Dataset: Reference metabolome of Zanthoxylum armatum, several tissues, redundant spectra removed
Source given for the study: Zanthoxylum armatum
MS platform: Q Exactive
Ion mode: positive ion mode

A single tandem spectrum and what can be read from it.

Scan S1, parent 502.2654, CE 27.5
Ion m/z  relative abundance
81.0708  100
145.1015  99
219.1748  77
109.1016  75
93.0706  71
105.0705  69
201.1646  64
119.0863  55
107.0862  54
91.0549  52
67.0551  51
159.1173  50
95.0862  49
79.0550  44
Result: Best ion formula, uncertain: C24H40NO10+. Confidence 0.83.
Peaks:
  m/z 219.1748 C15H23O+
  m/z 201.1646 C15H21+
  m/z 159.1173 C12H15+
  m/z 145.1015 C11H13+
  m/z 119.0863 C9H11+
  m/z 109.1016 C8H13+
  m/z 107.0862 C8H11+
  m/z 105.0705 C8H9+
  m/z 95.0862 C7H11+
  m/z 93.0706 C7H9+
  m/z 91.0549 C7H7+
  m/z 81.0708 C6H9+
  m/z 79.0550 C6H7+
  m/z 67.0551 C5H7+
